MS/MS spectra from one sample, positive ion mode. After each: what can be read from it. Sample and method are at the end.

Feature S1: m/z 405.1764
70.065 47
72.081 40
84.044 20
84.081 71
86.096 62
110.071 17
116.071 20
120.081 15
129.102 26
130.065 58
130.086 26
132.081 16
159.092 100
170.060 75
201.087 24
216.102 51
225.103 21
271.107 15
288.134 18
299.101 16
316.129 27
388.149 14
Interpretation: Losses from the precursor: NH3 to 388.149. Fragment formulas: 170.060 C11H8NO+, 159.092 C10H11N2+, 84.081 C5H10N+. [M+H]+ of C19H24N4O6; a weak lead is CC(NC(=O)C(CCC(=O)O)NC(=O)C(N)Cc1c[nH]c2ccccc12)C(=O)O or something close to it. Likely class: Polypeptides. Elutes at 125 s.
Chance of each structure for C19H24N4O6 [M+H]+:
- CC(NC(=O)C(CCC(=O)O)NC(=O)C(N)Cc1c[nH]c2ccccc12)C(=O)O (0.66)
- something else (0.34)

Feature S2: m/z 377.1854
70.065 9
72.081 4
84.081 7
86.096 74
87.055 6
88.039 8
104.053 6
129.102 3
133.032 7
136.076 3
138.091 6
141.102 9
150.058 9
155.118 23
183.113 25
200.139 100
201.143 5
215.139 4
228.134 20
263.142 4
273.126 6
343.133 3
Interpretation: Assigned ions: 200.139 C9H18N3O2+, 183.113 C9H15N2O2+, 155.118 C8H15N2O+, 86.096 C5H12N+. [M+H]+ of C15H28N4O5S; a weak lead is Ile-Asn-Met, CCC(C)C(N)C(=O)NC(CC(N)=O)C(=O)NC(CCSC)C(=O)O or something close to it. Likely class: Polypeptides. Elutes at 125 s.

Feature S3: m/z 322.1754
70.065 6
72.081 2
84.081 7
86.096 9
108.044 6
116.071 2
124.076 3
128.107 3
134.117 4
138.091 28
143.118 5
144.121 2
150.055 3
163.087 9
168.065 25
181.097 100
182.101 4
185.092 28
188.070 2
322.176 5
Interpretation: Formula candidates: C16H24N3O4+ (score 0.89, explains 94%). The first would be C16H23N3O4 as [M+H]+. Assuming C16H24N3O4+: assigned ions: 185.092 C8H13N2O3+, 181.097 C9H13N2O2+, 168.065 C8H10NO3+, 138.091 C8H12NO+. Elutes at 126 s.

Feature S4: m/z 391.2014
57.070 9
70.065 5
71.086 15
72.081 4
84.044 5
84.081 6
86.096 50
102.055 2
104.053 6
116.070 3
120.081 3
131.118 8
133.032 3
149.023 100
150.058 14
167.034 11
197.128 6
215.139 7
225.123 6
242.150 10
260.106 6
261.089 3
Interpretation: Low-mass fragments fit 86.096 C5H12N+, 84.081 C5H10N+, 71.086 C5H11+, 70.065 C4H8N+, 57.070 C4H9+. Commonly read as 86.096 (leucine or isoleucine immonium), though other structures fit. Formula candidates: C16H31N4O5S+ (score 0.13, explains 100%). Elutes at 127 s.

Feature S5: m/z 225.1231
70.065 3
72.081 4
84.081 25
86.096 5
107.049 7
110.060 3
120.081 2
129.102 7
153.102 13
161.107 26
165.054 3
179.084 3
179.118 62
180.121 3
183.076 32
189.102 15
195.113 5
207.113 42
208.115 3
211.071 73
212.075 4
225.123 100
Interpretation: Losses from the precursor: H2O to 207.113, C3H6 to 183.076, CH2O2 to 179.118, CH2O2 + H2O to 161.107. Assigned ions: 207.113 C11H15N2O2+, 189.102 C11H13N2O+, 183.076 C8H11N2O3+, 179.118 C10H15N2O+, 161.107 C10H13N2+, 84.081 C5H10N+. Ion C11H17N2O3+, likely [M+H]+ of C11H16N2O3; structure open. Elutes at 127 s.

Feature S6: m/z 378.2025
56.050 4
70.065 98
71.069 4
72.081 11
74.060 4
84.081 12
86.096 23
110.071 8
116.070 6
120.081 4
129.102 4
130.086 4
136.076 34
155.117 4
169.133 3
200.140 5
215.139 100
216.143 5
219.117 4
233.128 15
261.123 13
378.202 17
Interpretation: Peaks explained: 215.139 C10H19N2O3+, 136.076 C8H10NO+, 86.096 C5H12N+, 70.065 C4H8N+. [M+H]+ of C19H27N3O5; a weak lead is Tyr-Pro-Val, CC(C)C(NC(=O)C1CCCN1C(=O)C(N)Cc1ccc(O)cc1)C(=O)O or something close to it. Likely class: Carboxylic acids and derivatives. Elutes at 128 s.
Chance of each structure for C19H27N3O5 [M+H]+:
- Tyr-Pro-Val, CC(C)C(NC(=O)C1CCCN1C(=O)C(N)Cc1ccc(O)cc1)C(=O)O (0.67)
- something else (0.33)

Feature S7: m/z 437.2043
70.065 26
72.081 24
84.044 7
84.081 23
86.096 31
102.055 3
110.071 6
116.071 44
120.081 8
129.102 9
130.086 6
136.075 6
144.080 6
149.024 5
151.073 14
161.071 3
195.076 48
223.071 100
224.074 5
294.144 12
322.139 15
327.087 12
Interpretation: Ion formula probably C20H29N4O7+. The call may need more than this one scan. Elutes at 128 s.
Chance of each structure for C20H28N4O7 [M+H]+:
- CC(NC(=O)C(N)Cc1ccc(O)cc1)C(=O)N1CCCC1C(=O)NC(CO)C(=O)O (in silico) (0.06)
- CC(N)C(=O)NC(Cc1ccc(O)cc1)C(=O)N1CCCC1C(=O)NC(CO)C(=O)O (in silico) (0.04)
- something else (0.90)

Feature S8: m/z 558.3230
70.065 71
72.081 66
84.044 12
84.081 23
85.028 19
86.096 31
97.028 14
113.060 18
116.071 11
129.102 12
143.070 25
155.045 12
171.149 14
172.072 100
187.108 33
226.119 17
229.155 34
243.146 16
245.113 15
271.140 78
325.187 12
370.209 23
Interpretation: Low-mass fragments fit 155.045 C6H7N2O3+, 116.071 C5H10NO2+, 86.096 C5H12N+, 85.028 C4H5O2+, 84.081 C5H10N+, 84.044 C4H6NO+, 72.081 C4H10N+, 70.065 C4H8N+. Commonly read as 86.096 (leucine or isoleucine immonium), 84.081 (lysine or pipecolate immonium), 70.065 (proline immonium), though other structures fit. Elutes at 128 s.

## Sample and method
Species: Homo sapiens
Mass spectrometer: Q Exactive
Study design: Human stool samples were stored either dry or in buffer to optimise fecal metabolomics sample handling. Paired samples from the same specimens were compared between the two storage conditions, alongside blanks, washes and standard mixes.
This injection: treatment: stored dry (no buffer); material: stool; method: C18 RP UHPLC positive, Q Exactive
Data set: Neurogerm Core buffer-stored samples.
Tags: GNPS, Metabolomics, Stool, Feces, Buffered, Optimization
